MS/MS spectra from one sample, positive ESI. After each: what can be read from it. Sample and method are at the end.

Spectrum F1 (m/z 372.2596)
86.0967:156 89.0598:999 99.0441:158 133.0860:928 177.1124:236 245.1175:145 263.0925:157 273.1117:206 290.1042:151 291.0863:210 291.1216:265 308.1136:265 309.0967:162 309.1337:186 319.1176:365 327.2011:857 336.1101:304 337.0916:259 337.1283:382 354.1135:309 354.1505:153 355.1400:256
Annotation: By mass alone: 133.0860 C6H13O3+, 99.0441 C5H7O2+, 89.0598 C4H9O2+, 86.0967 C5H12N+. Elutes at 3.3 min.

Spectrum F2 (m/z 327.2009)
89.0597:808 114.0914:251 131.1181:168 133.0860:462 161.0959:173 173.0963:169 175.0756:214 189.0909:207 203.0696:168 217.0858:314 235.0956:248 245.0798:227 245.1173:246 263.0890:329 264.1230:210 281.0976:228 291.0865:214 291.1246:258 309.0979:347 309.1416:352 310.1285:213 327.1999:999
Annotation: By mass alone: 133.0860 C6H13O3+, 131.1181 C6H15N2O+, 114.0914 C6H12NO+, 89.0597 C4H9O2+. Elutes at 3.3 min.

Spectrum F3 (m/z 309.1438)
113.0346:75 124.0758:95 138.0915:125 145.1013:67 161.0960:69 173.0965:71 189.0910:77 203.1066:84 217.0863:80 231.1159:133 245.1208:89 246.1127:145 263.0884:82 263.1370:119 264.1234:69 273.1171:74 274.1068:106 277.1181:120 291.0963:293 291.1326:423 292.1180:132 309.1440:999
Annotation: By mass alone: 138.0915 C8H12NO+, 124.0758 C7H10NO+, 113.0346 C4H5N2O2+. Elutes at 3.3 min.

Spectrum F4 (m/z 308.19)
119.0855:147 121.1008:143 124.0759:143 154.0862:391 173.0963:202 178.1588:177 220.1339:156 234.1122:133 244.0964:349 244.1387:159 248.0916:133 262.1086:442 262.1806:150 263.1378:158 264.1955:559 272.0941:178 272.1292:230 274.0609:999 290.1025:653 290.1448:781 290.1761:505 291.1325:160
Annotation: By mass alone: 121.1008 C9H13+, 119.0855 C9H11+. Elutes at 3.3 min.

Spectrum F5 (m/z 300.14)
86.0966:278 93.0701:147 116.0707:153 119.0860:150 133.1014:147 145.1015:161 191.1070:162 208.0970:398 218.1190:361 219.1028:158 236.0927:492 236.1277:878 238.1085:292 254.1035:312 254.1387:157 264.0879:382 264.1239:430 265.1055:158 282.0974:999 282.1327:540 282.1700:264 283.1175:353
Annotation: By mass alone: 133.1014 C10H13+, 119.0860 C9H11+, 116.0707 C5H10NO2+, 93.0701 C7H9+, 86.0966 C5H12N+. Elutes at 3.3 min.

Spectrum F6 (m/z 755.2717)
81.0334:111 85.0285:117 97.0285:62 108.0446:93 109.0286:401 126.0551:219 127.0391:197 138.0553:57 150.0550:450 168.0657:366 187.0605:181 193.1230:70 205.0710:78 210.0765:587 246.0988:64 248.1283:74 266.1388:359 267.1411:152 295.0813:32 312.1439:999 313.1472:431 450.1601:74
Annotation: By mass alone: 168.0657 C8H10NO3+, 138.0553 C7H8NO2+, 127.0391 C6H7O3+, 126.0551 C6H8NO2+, 109.0286 C6H5O2+, 108.0446 C6H6NO+, 97.0285 C5H5O2+, 85.0285 C4H5O2+, 81.0334 C5H5O+. Elutes at 3.3 min.

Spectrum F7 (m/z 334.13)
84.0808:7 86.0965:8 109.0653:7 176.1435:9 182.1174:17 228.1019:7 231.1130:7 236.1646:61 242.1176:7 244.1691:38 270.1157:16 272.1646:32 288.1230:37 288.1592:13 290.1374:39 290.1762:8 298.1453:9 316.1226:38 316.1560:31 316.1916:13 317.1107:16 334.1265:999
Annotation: Probably not a sample metabolite as such: calcium adduct ion, CaC14H25NO4Na+. Elutes at 3.3 min.

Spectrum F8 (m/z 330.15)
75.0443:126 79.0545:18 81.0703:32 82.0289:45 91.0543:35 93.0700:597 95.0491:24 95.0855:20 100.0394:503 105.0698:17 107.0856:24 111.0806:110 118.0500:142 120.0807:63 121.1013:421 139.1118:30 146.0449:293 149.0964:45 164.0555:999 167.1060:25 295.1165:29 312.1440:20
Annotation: By mass alone: 146.0449 C5H8NO4+, 121.1013 C9H13+, 120.0807 C8H10N+, 118.0500 C4H8NO3+, 111.0806 C7H11O+, 100.0394 C4H6NO2+, 93.0700 C7H9+, 75.0443 C3H7O2+. Elutes at 3.4 min.

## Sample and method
Source given for the study: environmental samples
MS platform: Q Exactive
Method: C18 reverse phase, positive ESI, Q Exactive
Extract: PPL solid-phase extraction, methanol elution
Material: seawater dissolved organic matter
Data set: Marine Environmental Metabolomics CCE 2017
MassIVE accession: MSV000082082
